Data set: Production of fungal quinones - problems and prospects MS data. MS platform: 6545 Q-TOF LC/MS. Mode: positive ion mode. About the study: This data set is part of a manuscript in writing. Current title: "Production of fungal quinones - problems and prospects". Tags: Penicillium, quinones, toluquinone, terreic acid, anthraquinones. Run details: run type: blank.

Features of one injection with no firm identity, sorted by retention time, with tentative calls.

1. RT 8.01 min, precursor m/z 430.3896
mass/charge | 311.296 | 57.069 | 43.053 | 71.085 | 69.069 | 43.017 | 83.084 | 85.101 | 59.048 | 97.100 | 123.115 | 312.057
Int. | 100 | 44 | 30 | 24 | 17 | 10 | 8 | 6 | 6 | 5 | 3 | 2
Small ions: 85.101 C6H13+, 71.085 C5H11+, 69.069 C5H9+, 59.048 C3H7O+, 57.069 C4H9+, 43.053 C3H7+. Formula: undetermined. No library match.

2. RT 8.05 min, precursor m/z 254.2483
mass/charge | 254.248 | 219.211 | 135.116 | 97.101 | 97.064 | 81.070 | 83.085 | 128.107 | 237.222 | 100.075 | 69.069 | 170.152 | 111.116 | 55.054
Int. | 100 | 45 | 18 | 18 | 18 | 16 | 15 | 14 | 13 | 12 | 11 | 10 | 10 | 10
Likely formula C16H31NO ([M+H]+, ion C16H32NO+). Likely class: Fatty Acyls.
Peaks: 55.054 = C4H7+ | 69.069 = C5H9+ | 81.070 = C6H9+ | 83.085 = C6H11+ | 97.064 = C6H9O+ | 97.101 = C7H13+ | 100.075 = C5H10NO+ | 111.116 = C8H15+ | 128.107 = C7H14NO+ | 135.116 = C10H15+ | 219.211 = C16H27+ (H2O + NH3 lost) | 254.248 = C16H32NO+ (precursor)

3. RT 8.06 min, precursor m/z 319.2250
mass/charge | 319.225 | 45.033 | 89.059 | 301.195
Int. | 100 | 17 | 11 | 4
Likely formula C18H32O3 ([M+Na]+, ion C18H32NaO3+). Another ion of the same compound would help confirm this.
Peaks: 45.033 = C2H5O+ | 319.225 = C18H32NaO3+ (precursor)

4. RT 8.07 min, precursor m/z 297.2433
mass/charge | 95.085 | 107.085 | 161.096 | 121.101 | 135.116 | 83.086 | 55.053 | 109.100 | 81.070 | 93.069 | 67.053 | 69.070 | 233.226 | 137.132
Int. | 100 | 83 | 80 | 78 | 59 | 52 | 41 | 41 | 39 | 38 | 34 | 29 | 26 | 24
Ion formula C18H33O3+; adduct and structure open. This scan alone may not settle the call.
Peaks: 55.053 = C4H7+ | 67.053 = C5H7+ | 69.070 = C5H9+ | 81.070 = C6H9+ | 83.086 = C6H11+ | 93.069 = C7H9+ | 95.085 = C7H11+ | 107.085 = C8H11+ | 121.101 = C9H13+ | 135.116 = C10H15+ | 137.132 = C10H17+ | 161.096 = C11H13O+ | 233.226 = C17H29+ (CH2O2 + H2O lost)

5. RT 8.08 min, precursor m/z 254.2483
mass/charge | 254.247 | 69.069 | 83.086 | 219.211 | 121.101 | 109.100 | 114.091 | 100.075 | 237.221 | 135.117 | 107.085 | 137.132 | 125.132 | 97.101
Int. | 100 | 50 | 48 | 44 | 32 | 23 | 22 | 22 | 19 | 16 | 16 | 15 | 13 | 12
Likely formula C16H31NO ([M+H]+, ion C16H32NO+).
Peaks: 69.069 = C5H9+ | 83.086 = C6H11+ | 97.101 = C7H13+ | 100.075 = C5H10NO+ | 107.085 = C8H11+ | 109.100 = C8H13+ | 114.091 = C6H12NO+ | 121.101 = C9H13+ | 125.132 = C9H17+ | 135.117 = C10H15+ | 137.132 = C10H17+ | 219.211 = C16H27+ (H2O + NH3 lost) | 237.221 = C16H29O+ (NH3 lost) | 254.247 = C16H32NO+ (precursor)

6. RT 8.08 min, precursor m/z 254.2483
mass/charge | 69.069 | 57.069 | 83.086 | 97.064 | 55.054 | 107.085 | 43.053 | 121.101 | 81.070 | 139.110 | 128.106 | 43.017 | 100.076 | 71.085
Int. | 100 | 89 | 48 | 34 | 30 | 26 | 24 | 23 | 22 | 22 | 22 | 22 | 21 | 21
Best ion formula, uncertain: C16H32NO+.
Peaks: 43.017 = C2H3O+ | 43.053 = C3H7+ | 55.054 = C4H7+ | 57.069 = C4H9+ | 69.069 = C5H9+ | 71.085 = C5H11+ | 81.070 = C6H9+ | 83.086 = C6H11+ | 97.064 = C6H9O+ | 107.085 = C8H11+ | 121.101 = C9H13+ | 128.106 = C7H14NO+ | 139.110 = C9H15O+

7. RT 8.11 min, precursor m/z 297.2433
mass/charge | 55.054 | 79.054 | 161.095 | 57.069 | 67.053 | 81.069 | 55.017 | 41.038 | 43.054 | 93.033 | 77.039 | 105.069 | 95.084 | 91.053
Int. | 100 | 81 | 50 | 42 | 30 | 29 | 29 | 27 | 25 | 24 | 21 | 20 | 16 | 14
Likely formula C18H32O3 ([M+H]+, ion C18H33O3+).
Peaks: 41.038 = C3H5+ | 43.054 = C3H7+ | 55.017 = C3H3O+ | 55.054 = C4H7+ | 57.069 = C4H9+ | 67.053 = C5H7+ | 77.039 = C6H5+ | 79.054 = C6H7+ | 81.069 = C6H9+ | 91.053 = C7H7+ | 93.033 = C6H5O+ | 105.069 = C8H9+ | 161.095 = C11H13O+

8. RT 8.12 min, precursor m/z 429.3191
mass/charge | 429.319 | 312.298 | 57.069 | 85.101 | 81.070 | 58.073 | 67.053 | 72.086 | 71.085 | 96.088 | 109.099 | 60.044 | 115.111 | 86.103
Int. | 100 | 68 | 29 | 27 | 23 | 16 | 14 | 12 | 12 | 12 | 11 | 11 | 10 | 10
Small ions: 85.101 C6H13+, 81.070 C6H9+, 71.085 C5H11+, 60.044 C2H6NO+, 57.069 C4H9+. Formula: undetermined. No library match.
